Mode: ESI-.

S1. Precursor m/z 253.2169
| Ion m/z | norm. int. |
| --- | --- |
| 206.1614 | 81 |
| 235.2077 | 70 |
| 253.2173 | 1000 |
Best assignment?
Composition C16H29O2-; not identified further. A better scan would help confirm this. Elutes at 501 s.

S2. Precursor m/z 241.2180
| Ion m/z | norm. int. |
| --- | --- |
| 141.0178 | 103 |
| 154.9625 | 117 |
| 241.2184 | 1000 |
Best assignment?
Best ion formula, uncertain: C15H29O2-. A better scan would help confirm this. Elutes at 503 s.

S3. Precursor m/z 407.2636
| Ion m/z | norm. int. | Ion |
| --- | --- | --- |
| 258.9707 | 45 |  |
| 389.2548 | 1000 | C20H37O7- (loss of H2O) |
| 390.2576 | 452 |  |
| 391.2380 | 53 |  |
| 391.2547 | 66 |  |
| 407.2630 | 316 | precursor |
Identity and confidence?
Best ion formula, uncertain: C20H39O8-. A better scan would help confirm this. Elutes at 507 s.

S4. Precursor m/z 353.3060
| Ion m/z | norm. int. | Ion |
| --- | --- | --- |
| 188.9387 | 70 |  |
| 335.2969 | 136 | C22H39O2- (loss of H2O) |
| 353.3063 | 1000 | precursor |
Best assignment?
Composition C22H41O3-; not identified further. Elutes at 510 s.

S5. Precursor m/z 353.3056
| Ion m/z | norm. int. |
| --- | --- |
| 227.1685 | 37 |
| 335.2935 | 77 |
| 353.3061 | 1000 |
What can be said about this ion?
Composition C22H41O3-; not identified further. A better scan would help confirm this. Elutes at 511 s.

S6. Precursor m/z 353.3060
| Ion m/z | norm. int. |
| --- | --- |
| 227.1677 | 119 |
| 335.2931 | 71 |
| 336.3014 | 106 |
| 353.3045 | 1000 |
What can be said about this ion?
Composition C22H41O3-; not identified further. A better scan would help confirm this. Elutes at 513 s.

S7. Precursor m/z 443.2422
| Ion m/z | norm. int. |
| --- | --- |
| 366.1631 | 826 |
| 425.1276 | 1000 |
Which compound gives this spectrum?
Best ion formula, uncertain: C26H35O6-. A better scan would help confirm this. Some main peaks are unassigned, so the spectrum may be mixed. Elutes at 514 s.

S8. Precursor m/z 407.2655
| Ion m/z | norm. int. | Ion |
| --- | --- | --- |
| 389.2549 | 1000 | C20H37O7- (loss of H2O) |
| 390.2576 | 215 |  |
| 407.2639 | 494 | precursor |
Annotation?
Best ion formula, uncertain: C20H39O8-. A better scan would help confirm this. Elutes at 517 s.

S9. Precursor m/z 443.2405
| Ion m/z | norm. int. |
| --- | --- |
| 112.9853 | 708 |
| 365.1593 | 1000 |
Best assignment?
Best ion formula, uncertain: C24H34F3O4-. Another ion of the same compound would help confirm this. Some main peaks are unassigned, so the spectrum may be mixed. Elutes at 520 s.

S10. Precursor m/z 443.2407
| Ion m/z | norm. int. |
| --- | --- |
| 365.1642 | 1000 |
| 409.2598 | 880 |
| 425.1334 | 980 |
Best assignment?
Best ion formula, uncertain: C20H40ClO8-. Another ion of the same compound would help confirm this. Some main peaks are unassigned, so the spectrum may be mixed. Elutes at 523 s.

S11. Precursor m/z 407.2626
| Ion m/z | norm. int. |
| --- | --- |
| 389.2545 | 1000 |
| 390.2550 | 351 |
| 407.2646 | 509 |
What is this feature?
Best ion formula, uncertain: C24H39O3S-. A better scan would help confirm this. Elutes at 523 s.

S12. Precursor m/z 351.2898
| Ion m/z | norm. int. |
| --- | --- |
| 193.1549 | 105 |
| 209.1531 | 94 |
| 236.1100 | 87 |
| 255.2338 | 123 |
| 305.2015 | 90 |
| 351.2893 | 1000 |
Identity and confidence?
Best ion formula, uncertain: C22H39O3-. A better scan would help confirm this. Elutes at 524 s.

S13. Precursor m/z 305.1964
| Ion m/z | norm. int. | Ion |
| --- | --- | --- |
| 219.0876 | 1000 | C9H15O6- (loss of C6H14) |
| 220.0884 | 129 |  |
| 289.1659 | 589 | C14H25O6- (loss of CH4) |
| 290.1710 | 145 |  |
| 305.1973 | 698 | precursor |
What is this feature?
Best ion formula, uncertain: C15H29O6-. A better scan would help confirm this. Elutes at 524 s.

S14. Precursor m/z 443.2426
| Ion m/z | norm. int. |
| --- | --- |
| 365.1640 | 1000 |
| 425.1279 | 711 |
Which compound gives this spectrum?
Composition C26H35O6-; not identified further. A better scan would help confirm this. Some main peaks are unassigned, so the spectrum may be mixed. Elutes at 524 s.

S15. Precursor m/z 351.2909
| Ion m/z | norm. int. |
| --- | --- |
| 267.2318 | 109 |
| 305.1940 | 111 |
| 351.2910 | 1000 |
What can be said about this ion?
Composition C22H39O3-; not identified further. A better scan would help confirm this. Elutes at 526 s.

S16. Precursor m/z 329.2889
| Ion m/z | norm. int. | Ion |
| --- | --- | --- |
| 311.2778 | 138 | C20H39S- (loss of H2O) |
| 313.2618 | 38 |  |
| 329.2884 | 1000 | precursor |
Which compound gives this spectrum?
Best ion formula, uncertain: C20H41OS-. A better scan would help confirm this. Elutes at 527 s.

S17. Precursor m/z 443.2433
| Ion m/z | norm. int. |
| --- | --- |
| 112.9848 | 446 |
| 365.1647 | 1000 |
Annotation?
Composition C26H35O6-; not identified further. A better scan would help confirm this. Some main peaks are unassigned, so the spectrum may be mixed. Elutes at 529 s.

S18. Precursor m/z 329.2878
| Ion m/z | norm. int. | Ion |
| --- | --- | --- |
| 311.2776 | 83 | C20H39S- (loss of H2O) |
| 313.2550 | 55 |  |
| 329.2877 | 1000 | precursor |
Identity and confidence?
Best ion formula, uncertain: C20H41OS-. A better scan would help confirm this. Elutes at 529 s.

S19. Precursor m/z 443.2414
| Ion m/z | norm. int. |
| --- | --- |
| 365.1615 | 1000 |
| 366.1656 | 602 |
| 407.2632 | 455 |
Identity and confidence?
Best ion formula, uncertain: C20H40ClO8-. Another ion of the same compound would help confirm this. Some main peaks are unassigned, so the spectrum may be mixed. Elutes at 531 s.

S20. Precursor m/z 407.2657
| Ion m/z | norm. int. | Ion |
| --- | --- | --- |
| 152.9687 | 72 | C2HO8- |
| 279.0479 | 43 |  |
| 327.1723 | 56 |  |
| 389.2554 | 1000 | C20H37O7- (loss of H2O) |
| 390.2592 | 193 |  |
| 391.2493 | 74 |  |
| 407.2642 | 338 | precursor |
What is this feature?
Best ion formula, uncertain: C20H39O8-. A better scan would help confirm this. Elutes at 531 s.

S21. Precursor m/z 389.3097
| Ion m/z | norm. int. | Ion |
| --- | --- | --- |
| 323.2197 | 746 |  |
| 329.2880 | 1000 | C20H41OS- (loss of C2H4O2) |
Annotation?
Best ion formula, uncertain: C22H45O3S-. Another ion of the same compound would help confirm this. Elutes at 535 s.

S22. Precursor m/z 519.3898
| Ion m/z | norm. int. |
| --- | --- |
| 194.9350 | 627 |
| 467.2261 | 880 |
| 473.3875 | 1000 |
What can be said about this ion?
Composition C28H55O8-; not identified further. A better scan would help confirm this. Some main peaks are unassigned, so the spectrum may be mixed. Elutes at 537 s.

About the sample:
Instrument: Bruker timsTOF
Sample: run type: blank
Dataset: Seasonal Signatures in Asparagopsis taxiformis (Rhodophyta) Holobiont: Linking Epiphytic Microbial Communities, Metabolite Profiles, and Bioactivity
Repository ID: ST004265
